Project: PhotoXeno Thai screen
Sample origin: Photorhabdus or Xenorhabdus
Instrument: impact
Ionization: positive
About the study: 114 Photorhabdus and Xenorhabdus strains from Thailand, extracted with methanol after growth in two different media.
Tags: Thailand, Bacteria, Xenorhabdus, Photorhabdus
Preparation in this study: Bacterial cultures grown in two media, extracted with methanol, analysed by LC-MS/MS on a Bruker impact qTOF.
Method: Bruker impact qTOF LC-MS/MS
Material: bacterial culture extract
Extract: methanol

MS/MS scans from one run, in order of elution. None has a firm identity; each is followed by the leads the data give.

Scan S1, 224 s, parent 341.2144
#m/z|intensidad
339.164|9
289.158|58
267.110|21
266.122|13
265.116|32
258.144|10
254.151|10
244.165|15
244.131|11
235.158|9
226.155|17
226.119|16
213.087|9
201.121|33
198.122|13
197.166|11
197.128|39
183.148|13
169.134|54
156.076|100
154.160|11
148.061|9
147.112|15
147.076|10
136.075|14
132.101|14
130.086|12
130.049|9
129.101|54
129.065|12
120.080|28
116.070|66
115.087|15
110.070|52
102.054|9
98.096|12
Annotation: Ion formula probably C16H29N4O4+. Confidence 0.56.
Fragment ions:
- m/z 98.096 C6H12N+
- m/z 102.054 C4H8NO2+
- m/z 110.070 C5H8N3+
- m/z 115.087 C5H11N2O+
- m/z 116.070 C5H10NO2+
- m/z 120.080 C8H10N+
- m/z 129.065 C5H9N2O2+
- m/z 129.101 C6H13N2O+
- m/z 130.049 C5H8NO3+
- m/z 130.086 C6H12NO2+
- m/z 132.101 C6H14NO2+
- m/z 136.075 C8H10NO+
- m/z 147.076 C5H11N2O3+
- m/z 147.112 C6H15N2O2+
- m/z 148.061 C5H10NO4+
- m/z 154.160 C10H20N+
- m/z 156.076 C6H10N3O2+
- m/z 169.134 C9H17N2O+
- m/z 183.148 C10H19N2O+
- m/z 197.128 C10H17N2O2+
- m/z 197.166 C11H21N2O+
- m/z 198.122 C9H16N3O2+
- m/z 201.121 C9H17N2O3+
- m/z 213.087 C9H13N2O4+
- m/z 226.155 C11H20N3O2+
- m/z 244.131 C15H18NO2+ (CH11N3O2 lost)
- m/z 244.165 C11H22N3O3+ (C5H7NO lost)
Ranked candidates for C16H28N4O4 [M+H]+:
- 0.19 Pro-Lys-Pro, NCCCCC(NC(=O)C1CCCN1)C(=O)N1CCCC1C(=O)O
- 0.04 prolylprolyllysine, NCCCCC(NC(=O)C1CCCN1C(=O)C1CCCN1)C(=O)O
- 0.77 none of these

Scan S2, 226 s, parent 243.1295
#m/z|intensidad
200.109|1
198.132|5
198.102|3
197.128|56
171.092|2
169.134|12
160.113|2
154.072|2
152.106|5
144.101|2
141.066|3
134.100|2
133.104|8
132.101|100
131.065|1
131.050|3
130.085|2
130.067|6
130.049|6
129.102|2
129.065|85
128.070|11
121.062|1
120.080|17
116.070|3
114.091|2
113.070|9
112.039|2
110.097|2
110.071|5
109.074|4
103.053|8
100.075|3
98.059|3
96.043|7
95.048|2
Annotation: Ion C11H19N2O4+, likely [M+H]+ of C11H18N2O4; structure open. Confidence 0.88.
Fragment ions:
- m/z 96.043 C5H6NO+
- m/z 103.053 C8H7+
- m/z 109.074 C6H9N2+
- m/z 113.070 C5H9N2O+
- m/z 120.080 C8H10N+
- m/z 128.070 C6H10NO2+
- m/z 129.065 C5H9N2O2+
- m/z 130.049 C5H8NO3+
- m/z 132.101 C6H14NO2+
- m/z 152.106 C9H14NO+ (C2H5NO3 lost)
- m/z 169.134 C9H17N2O+ (C2H2O3 lost)
- m/z 197.128 C10H17N2O2+ (CH2O2 lost)

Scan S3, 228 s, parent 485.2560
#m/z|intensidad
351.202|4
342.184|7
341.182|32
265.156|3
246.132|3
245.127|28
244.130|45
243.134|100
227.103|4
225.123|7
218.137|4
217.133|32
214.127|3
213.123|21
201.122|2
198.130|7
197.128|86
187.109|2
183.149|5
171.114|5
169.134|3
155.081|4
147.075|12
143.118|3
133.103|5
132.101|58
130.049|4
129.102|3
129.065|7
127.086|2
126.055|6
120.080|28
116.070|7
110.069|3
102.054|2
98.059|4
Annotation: Ion formula probably C22H37N4O8+. Another ion of the same compound would help confirm this. Confidence 0.56.
Fragment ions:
- m/z 116.070 C5H10NO2+
- m/z 120.080 C8H10N+
- m/z 126.055 C6H8NO2+
- m/z 129.065 C5H9N2O2+
- m/z 130.049 C5H8NO3+
- m/z 132.101 C6H14NO2+
- m/z 147.075 C5H11N2O3+
- m/z 171.114 C8H15N2O2+
- m/z 183.149 C10H19N2O+
- m/z 197.128 C10H17N2O2+
- m/z 213.123 C10H17N2O3+
- m/z 217.133 C13H17N2O+
- m/z 245.127 C14H17N2O2+

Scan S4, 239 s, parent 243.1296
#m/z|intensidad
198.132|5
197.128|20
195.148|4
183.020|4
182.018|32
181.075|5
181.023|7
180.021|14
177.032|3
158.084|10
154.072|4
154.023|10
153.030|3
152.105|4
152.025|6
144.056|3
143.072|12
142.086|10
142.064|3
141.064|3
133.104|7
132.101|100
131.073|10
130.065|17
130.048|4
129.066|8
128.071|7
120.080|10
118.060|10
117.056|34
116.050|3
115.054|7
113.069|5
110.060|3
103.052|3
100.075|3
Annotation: Ion formula probably C11H19N2O4+. A better scan would help confirm this. Confidence 0.82.
Fragment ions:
- m/z 113.069 C5H9N2O+
- m/z 115.054 C9H7+
- m/z 120.080 C8H10N+
- m/z 128.071 C6H10NO2+
- m/z 129.066 C5H9N2O2+
- m/z 130.065 C9H8N+
- m/z 132.101 C6H14NO2+
- m/z 142.086 C7H12NO2+
- m/z 197.128 C10H17N2O2+ (CH2O2 lost)
Ranked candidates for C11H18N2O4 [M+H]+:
- 0.08 Pyroglutamylleucine, CC(C)CC(NC(=O)C1CCC(=O)N1)C(=O)O
- 0.04 CC(C)CC1NC(=O)C(CCC(=O)O)NC1=O
- 0.88 none of these

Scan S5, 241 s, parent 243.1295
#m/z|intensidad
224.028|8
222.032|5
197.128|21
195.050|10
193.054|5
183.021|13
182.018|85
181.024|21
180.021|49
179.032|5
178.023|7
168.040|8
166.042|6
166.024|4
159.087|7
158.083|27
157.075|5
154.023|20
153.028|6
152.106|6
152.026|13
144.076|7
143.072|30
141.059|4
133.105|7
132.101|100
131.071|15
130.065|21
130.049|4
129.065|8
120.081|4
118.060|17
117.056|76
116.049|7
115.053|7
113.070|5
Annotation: Ion formula probably C11H19N2O4+. The call may need more than this one scan. Confidence 0.55.
Fragment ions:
- m/z 113.070 C5H9N2O+
- m/z 115.053 C9H7+
- m/z 116.049 C8H6N+
- m/z 129.065 C5H9N2O2+
- m/z 130.049 C5H8NO3+
- m/z 130.065 C9H8N+
- m/z 132.101 C6H14NO2+
- m/z 152.106 C9H14NO+ (C2H5NO3 lost)
- m/z 157.075 C10H9N2+ (CH10O4 lost)
- m/z 197.128 C10H17N2O2+ (CH2O2 lost)
Ranked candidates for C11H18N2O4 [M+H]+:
- 0.07 CC(C)CC1NC(=O)C(CCC(=O)O)NC1=O
- 0.03 CC(CC1NC(=O)C(C(C)C)NC1=O)C(=O)O (in silico)
- 0.90 none of these

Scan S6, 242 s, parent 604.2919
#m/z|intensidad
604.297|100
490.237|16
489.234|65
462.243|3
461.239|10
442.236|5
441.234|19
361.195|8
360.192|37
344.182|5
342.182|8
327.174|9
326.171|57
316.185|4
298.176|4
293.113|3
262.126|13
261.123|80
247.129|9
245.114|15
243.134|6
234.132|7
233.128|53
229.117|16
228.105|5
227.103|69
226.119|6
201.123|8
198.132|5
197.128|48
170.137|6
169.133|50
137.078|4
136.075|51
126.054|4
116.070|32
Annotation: Likely beta-casochemotide-1, CC(C)C(NC(=O)C1CCCN1C(=O)C(N)Cc1ccc(O)cc1)C(=O)NC(CCC(=O)O)C(=O)N1CCCC1C(=O)O or a close isomer (C29H41N5O9, [M+H]+). Confidence 0.74.
Fragment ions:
- m/z 116.070 C5H10NO2+
- m/z 126.054 C6H8NO2+
- m/z 136.075 C8H10NO+
- m/z 169.133 C9H17N2O+
- m/z 197.128 C10H17N2O2+
- m/z 201.123 C9H17N2O3+
- m/z 229.117 C10H17N2O4+
- m/z 489.234 C24H33N4O7+
- m/z 604.297 C29H42N5O9+ (precursor)
Ranked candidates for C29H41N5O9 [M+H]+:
- 0.74 beta-casochemotide-1, CC(C)C(NC(=O)C1CCCN1C(=O)C(N)Cc1ccc(O)cc1)C(=O)NC(CCC(=O)O)C(=O)N1CCCC1C(=O)O
- 0.26 none of these

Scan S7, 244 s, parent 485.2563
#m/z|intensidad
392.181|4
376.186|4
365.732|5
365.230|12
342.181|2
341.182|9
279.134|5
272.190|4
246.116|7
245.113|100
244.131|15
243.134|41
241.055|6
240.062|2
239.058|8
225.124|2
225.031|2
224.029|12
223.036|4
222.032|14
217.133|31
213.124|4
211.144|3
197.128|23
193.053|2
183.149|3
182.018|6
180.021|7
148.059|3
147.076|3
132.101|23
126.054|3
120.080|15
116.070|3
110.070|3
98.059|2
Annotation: Ion formula probably C22H37N4O8+. The call may need more than this one scan. Confidence 0.55.
Fragment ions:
- m/z 120.080 C8H10N+
- m/z 132.101 C6H14NO2+
- m/z 182.018 C6H4N3O4+
- m/z 197.128 C10H17N2O2+
- m/z 217.133 C13H17N2O+
- m/z 224.029 C8H6N3O5+
- m/z 241.055 C8H9N4O5+
- m/z 244.131 C15H18NO2+
- m/z 376.186 C19H26N3O5+
- m/z 392.181 C19H26N3O6+ (C3H11NO2 lost)

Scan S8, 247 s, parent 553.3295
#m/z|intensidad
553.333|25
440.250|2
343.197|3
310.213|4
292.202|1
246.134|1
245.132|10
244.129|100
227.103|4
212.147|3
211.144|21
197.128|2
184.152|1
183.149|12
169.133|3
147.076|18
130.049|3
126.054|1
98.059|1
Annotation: [M+H]+ of C26H44N6O7; a weak lead is CC(C)CC(N)C(=O)N1CCCC1C(=O)NC(C(=O)N1CCCC1C(=O)NC(CCC(N)=O)C(=O)O)C(C)C or something close to it. Confidence 0.54.
Fragment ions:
- m/z 147.076 C5H11N2O3+
- m/z 183.149 C10H19N2O+
- m/z 211.144 C11H19N2O2+
- m/z 244.129 C10H18N3O4+
- m/z 553.333 C26H45N6O7+ (precursor)
Ranked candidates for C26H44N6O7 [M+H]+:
- 0.54 CC(C)CC(N)C(=O)N1CCCC1C(=O)NC(C(=O)N1CCCC1C(=O)NC(CCC(N)=O)C(=O)O)C(C)C
- 0.07 CCC(C)C(N)C(=O)N1CCCC1C(=O)NC(C(=O)N1CCCC1C(=O)NC(CCC(N)=O)C(=O)O)C(C)C (in silico)
- 0.39 none of these

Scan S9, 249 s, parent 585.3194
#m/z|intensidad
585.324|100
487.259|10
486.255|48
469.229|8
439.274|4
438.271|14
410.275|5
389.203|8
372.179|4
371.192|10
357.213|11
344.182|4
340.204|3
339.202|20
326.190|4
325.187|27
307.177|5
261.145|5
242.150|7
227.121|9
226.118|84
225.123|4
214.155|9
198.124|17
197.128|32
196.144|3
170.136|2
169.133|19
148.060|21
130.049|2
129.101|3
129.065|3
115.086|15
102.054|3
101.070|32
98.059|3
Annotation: [M+H]+ of C26H44N6O9; a weak lead is CC(C)CC(NC(=O)C(CCC(N)=O)NC(=O)C1CCCN1C(=O)C(N)C(C)C)C(=O)NC(CCC(=O)O)C(=O)O or something close to it. Class: Polypeptides. Confidence 0.52.
Fragment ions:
- m/z 101.070 C4H9N2O+
- m/z 102.054 C4H8NO2+
- m/z 115.086 C5H11N2O+
- m/z 169.133 C9H17N2O+
- m/z 197.128 C10H17N2O2+
- m/z 214.155 C10H20N3O2+
- m/z 225.123 C11H17N2O3+
- m/z 226.118 C10H16N3O3+
- m/z 371.192 C16H27N4O6+
- m/z 469.229 C21H33N4O8+
- m/z 486.255 C21H36N5O8+ (C5H9NO lost)
- m/z 585.324 C26H45N6O9+ (precursor)
Ranked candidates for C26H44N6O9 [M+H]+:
- 0.22 CC(C)CC(NC(=O)C(CCC(N)=O)NC(=O)C1CCCN1C(=O)C(N)C(C)C)C(=O)NC(CCC(=O)O)C(=O)O
- 0.04 CCC(C)C(NC(=O)C(CCC(N)=O)NC(=O)C1CCCN1C(=O)C(N)C(C)C)C(=O)NC(CCC(=O)O)C(=O)O (in silico)
- 0.74 none of these

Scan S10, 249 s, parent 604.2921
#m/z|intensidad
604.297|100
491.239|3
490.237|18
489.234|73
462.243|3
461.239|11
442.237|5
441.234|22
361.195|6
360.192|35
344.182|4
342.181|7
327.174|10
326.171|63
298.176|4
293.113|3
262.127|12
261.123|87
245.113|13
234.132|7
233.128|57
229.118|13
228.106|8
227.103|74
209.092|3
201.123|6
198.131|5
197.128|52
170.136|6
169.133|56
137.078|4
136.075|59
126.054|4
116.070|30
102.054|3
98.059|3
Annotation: Likely beta-casochemotide-1, CC(C)C(NC(=O)C1CCCN1C(=O)C(N)Cc1ccc(O)cc1)C(=O)NC(CCC(=O)O)C(=O)N1CCCC1C(=O)O or a close isomer (C29H41N5O9, [M+H]+). Confidence 0.74.
Fragment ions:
- m/z 116.070 C5H10NO2+
- m/z 126.054 C6H8NO2+
- m/z 136.075 C8H10NO+
- m/z 169.133 C9H17N2O+
- m/z 197.128 C10H17N2O2+
- m/z 201.123 C9H17N2O3+
- m/z 227.103 C10H15N2O4+
- m/z 229.118 C10H17N2O4+
- m/z 233.128 C13H17N2O2+
- m/z 489.234 C24H33N4O7+
- m/z 604.297 C29H42N5O9+ (precursor)
Ranked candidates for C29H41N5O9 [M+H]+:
- 0.74 beta-casochemotide-1, CC(C)C(NC(=O)C1CCCN1C(=O)C(N)Cc1ccc(O)cc1)C(=O)NC(CCC(=O)O)C(=O)N1CCCC1C(=O)O
- 0.26 none of these

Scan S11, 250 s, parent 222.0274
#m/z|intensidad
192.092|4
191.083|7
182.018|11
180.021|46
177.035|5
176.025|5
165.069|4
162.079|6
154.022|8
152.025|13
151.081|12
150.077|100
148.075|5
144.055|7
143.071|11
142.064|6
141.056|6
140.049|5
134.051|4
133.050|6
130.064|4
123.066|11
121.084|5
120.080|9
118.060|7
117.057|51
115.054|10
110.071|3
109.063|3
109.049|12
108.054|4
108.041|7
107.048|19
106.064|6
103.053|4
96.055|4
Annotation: Ion formula probably C11H9ClNO2+. Another ion of the same compound would help confirm this. Much of the strong signal is not assigned to this ion.

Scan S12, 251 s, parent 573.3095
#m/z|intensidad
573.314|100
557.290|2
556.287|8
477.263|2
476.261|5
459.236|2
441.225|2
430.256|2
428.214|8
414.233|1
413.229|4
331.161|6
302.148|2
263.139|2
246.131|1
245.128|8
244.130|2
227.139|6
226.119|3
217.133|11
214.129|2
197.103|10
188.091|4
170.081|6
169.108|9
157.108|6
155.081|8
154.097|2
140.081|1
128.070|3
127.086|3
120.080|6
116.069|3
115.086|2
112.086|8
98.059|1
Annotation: [M+H]+ of C27H40N8O6; a weak lead is NC(N)=NCCCC(N)C(=O)NCC(=O)N1CCCC1C(=O)NC(Cc1ccccc1)C(=O)N1CCCC1C(=O)O or something close to it. Confidence 0.50.
Fragment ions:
- m/z 98.059 C5H8NO+
- m/z 112.086 C5H10N3+
- m/z 115.086 C5H11N2O+
- m/z 116.069 C5H10NO2+
- m/z 120.080 C8H10N+
- m/z 127.086 C6H11N2O+
- m/z 128.070 C6H10NO2+
- m/z 140.081 C6H10N3O+
- m/z 154.097 C7H12N3O+
- m/z 155.081 C7H11N2O2+
- m/z 157.108 C6H13N4O+
- m/z 169.108 C7H13N4O+
- m/z 170.081 C8H12NO3+
- m/z 214.129 C8H16N5O2+
- m/z 217.133 C13H17N2O+
- m/z 227.139 C11H19N2O3+
- m/z 302.148 C16H20N3O3+
- m/z 459.236 C22H31N6O5+
- m/z 476.261 C22H34N7O5+ (C5H7NO lost)
- m/z 556.287 C27H38N7O6+ (NH3 lost)
- m/z 573.314 C27H41N8O6+ (precursor)
Ranked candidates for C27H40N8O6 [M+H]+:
- 0.10 NC(N)=NCCCC(N)C(=O)NCC(=O)N1CCCC1C(=O)NC(Cc1ccccc1)C(=O)N1CCCC1C(=O)O
- 0.90 none of these

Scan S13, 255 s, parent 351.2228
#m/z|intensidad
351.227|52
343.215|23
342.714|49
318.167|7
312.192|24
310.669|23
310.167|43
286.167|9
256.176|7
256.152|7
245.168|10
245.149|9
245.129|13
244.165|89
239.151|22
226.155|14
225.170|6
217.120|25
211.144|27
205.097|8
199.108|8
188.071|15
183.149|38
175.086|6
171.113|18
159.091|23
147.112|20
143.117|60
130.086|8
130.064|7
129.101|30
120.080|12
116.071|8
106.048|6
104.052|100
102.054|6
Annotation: Small ions: 116.071 C5H10NO2+, 106.048 C3H8NO3+, 102.054 C4H8NO2+.

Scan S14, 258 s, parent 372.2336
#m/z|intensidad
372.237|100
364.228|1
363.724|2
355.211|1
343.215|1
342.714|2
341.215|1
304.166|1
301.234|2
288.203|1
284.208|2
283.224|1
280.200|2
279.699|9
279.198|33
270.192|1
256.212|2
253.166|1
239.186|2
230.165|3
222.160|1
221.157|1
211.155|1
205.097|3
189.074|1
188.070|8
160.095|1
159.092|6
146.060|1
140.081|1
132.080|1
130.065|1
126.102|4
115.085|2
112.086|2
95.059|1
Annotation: Small ions: 115.085 C5H11N2O+. Formula candidates: C15H30N7O4+ (76% of fragment height).

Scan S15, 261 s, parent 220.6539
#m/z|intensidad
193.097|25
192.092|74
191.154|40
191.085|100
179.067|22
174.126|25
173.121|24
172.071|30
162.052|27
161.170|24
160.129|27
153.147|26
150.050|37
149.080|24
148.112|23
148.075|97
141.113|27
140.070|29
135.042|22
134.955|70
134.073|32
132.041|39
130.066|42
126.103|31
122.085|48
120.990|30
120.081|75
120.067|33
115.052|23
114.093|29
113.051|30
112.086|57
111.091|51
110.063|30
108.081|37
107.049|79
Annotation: No annotation.

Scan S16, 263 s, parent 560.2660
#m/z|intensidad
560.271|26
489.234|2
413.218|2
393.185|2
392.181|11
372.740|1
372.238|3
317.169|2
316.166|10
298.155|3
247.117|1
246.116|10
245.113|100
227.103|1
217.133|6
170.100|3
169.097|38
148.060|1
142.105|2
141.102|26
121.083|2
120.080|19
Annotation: Likely CC(N)C(=O)N1CCCC1C(=O)NC(Cc1ccccc1)C(=O)N1CCCC1C(=O)NC(CCC(=O)O)C(=O)O or a close isomer (C27H37N5O8, [M+H]+). Confidence 0.78.
Fragment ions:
- m/z 120.080 C8H10N+
- m/z 141.102 C7H13N2O+
- m/z 169.097 C8H13N2O2+
- m/z 217.133 C13H17N2O+
- m/z 560.271 C27H38N5O8+ (precursor)
Ranked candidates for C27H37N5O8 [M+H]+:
- 0.78 CC(N)C(=O)N1CCCC1C(=O)NC(Cc1ccccc1)C(=O)N1CCCC1C(=O)NC(CCC(=O)O)C(=O)O
- 0.22 none of these
